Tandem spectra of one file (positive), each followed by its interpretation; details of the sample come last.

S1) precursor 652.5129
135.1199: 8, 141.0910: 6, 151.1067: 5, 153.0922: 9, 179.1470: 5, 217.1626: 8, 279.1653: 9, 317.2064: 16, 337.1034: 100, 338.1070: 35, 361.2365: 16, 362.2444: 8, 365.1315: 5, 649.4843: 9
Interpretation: Fragments with one fitting formula: 151.1067 C5H15N2O3+, 141.0910 C8H13O2+. No formula scored well. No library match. Retention time: 10.7 min.

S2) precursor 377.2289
105.0333: 21 "C7H5O+", 118.0533: 15, 121.0289: 100 "C7H5O2+", 125.0946: 10, 134.9992: 11, 137.0226: 9 "C7H5O3+", 145.1008: 14 "C11H13+", 153.0958: 10, 179.0739: 35, 190.9514: 13, 208.9613: 34, 231.0468: 9, 261.1730: 10, 359.1349: 13
Interpretation: Best ion formula, uncertain: C20H34NaO5+. Retention time: 6.3 min.

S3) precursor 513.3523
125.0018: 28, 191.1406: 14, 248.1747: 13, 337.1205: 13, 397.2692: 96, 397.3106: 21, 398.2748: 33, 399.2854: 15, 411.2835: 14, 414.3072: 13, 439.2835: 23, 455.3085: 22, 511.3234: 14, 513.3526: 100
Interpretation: No formula scored well. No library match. Retention time: 8.1 min.

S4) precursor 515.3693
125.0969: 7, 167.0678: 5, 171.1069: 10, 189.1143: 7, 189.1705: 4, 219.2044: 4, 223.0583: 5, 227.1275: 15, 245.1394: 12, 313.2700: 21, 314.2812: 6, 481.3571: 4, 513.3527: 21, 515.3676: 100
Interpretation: Best ion formula, uncertain: C30H52NaO5+. Another ion of the same compound would help confirm this. Retention time: 9.1 min.

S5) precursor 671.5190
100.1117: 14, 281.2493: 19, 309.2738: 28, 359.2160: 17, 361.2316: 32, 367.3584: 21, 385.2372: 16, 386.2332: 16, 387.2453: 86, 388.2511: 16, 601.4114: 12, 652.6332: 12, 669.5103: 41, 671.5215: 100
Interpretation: Fragments with one fitting formula: 100.1117 C6H14N+. No formula scored well. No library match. Retention time: 12.9 min.

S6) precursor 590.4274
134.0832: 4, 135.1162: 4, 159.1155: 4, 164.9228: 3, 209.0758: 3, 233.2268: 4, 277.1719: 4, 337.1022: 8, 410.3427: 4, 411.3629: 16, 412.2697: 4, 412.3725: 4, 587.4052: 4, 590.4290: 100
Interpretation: Fragments with one fitting formula: 159.1155 C12H15+, 135.1162 C10H15+. No formula scored well. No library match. Retention time: 8.1 min.

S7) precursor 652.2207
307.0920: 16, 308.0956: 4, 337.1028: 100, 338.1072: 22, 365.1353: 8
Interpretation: No formula scored well. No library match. Retention time: 6.0 min.

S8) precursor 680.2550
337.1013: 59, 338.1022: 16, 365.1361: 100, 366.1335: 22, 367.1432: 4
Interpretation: Tentative formulas, best first: C36H39N3NaO9+ (77% of fragment height). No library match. Retention time: 1.0 min.

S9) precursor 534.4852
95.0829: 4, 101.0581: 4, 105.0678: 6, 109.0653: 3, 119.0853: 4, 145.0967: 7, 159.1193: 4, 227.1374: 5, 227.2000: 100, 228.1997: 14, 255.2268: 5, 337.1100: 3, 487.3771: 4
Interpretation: Fragments with one fitting formula: 145.0967 C6H13N2O2+. Tentative formulas, best first: C34H64NO3+ (29% of fragment height). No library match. Retention time: 11.8 min.

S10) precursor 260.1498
84.9601: 6, 94.0404: 7 "C4H4N3+", 103.0191: 6, 119.0334: 17, 133.0499: 12 "C6H5N4+", 145.0572: 13, 160.0612: 100 "C7H6N5+", 172.0621: 55 "C8H6N5+ loss of C5H12O", 173.0716: 10, 174.0738: 7, 184.0119: 6, 186.0782: 11 "C11H10N2O+•", 188.0557: 27 "C8H6N5O+ loss of C5H12", 202.0293: 15
Interpretation: [M+H]+ of C13H17N5O; a weak lead is 1,N6-Hydroxy-epoxyoctenal-adenine, CCCCCC(O)c1cnc2c3[nH]cnc3ncn12 or something close to it. Class: Imidazopyrimidines. Retention time: 3.7 min.
Chance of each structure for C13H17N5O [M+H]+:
1,N6-Hydroxy-epoxyoctenal-adenine, CCCCCC(O)c1cnc2c3[nH]cnc3ncn12, p=0.21
not listed, p=0.79

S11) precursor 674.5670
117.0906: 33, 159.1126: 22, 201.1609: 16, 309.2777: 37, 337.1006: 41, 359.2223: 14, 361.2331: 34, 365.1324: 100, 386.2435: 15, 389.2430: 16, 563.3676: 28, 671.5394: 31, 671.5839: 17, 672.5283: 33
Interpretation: Fragments with one fitting formula: 159.1126 C7H15N2O2+, 117.0906 C6H13O2+. No formula scored well. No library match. Retention time: 13.1 min.

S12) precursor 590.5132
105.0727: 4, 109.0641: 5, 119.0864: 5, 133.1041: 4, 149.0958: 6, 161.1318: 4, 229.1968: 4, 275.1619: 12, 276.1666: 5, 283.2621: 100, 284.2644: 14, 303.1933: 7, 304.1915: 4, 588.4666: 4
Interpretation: Tentative formulas, best first: C37H68NO4+ (44% of fragment height). The first would be C37H64O4 as [M+NH4]+. Assuming C37H68NO4+: peaks explained: 303.1933 C19H27O3+, 283.2621 C18H35O2+, 275.1619 C17H23O3+, 161.1318 C12H17+, 149.0958 C10H13O+, 109.0641 C7H9O+. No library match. Retention time: 11.8 min.

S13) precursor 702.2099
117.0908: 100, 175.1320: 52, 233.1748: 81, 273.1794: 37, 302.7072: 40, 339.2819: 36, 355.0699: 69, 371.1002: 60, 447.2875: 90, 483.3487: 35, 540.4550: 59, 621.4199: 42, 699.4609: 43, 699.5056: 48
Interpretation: Likely siloxane background ion. A better scan would help confirm this. Retention time: 10.0 min.

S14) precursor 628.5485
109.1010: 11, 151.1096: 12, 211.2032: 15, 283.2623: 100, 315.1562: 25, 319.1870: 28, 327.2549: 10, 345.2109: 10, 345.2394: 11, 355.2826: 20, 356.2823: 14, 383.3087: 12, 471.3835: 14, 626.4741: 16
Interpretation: Ion C37H74NO6+, likely [M+NH4]+ of C37H70O6; structure open. Retention time: 12.3 min.

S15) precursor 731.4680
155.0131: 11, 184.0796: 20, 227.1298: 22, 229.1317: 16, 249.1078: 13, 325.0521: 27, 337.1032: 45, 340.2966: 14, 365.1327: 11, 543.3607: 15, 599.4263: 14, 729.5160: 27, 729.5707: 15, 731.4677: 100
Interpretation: Mass differences fit C5H8O4 to 599.4263. No formula scored well. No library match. Retention time: 9.9 min.

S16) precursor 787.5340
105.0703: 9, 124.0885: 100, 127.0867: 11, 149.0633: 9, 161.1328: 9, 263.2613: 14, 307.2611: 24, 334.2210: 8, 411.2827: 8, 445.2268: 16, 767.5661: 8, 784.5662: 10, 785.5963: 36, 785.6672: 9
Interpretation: Fragments with one fitting formula: 161.1328 C12H17+, 127.0867 C6H11N2O+, 105.0703 C8H9+. No formula scored well. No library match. Retention time: 12.7 min.

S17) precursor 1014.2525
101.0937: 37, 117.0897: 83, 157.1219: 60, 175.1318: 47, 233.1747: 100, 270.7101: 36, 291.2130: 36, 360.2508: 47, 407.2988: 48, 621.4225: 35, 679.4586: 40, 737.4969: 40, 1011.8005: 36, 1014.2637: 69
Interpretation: Fragments with one fitting formula: 157.1219 C9H17O2+. No formula scored well. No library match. Retention time: 13.0 min.

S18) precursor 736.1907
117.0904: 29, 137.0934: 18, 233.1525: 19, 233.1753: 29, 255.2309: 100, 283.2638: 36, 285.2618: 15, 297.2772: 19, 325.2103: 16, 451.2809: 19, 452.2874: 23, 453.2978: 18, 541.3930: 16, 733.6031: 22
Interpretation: No formula scored well. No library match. Retention time: 12.0 min.

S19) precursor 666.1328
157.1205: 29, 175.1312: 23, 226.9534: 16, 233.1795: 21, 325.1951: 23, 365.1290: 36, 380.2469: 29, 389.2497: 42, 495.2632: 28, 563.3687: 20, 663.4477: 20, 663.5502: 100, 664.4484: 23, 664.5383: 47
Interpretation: No formula scored well. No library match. Retention time: 12.8 min.

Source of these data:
Sample origin: Homo sapiens
Mass spectrometer: maXis
Study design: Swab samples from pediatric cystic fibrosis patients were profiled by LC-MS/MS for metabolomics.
Clinical group: pediatric cystic fibrosis
Method: maXis LC-MS/MS
Title: Pediatric CF samples
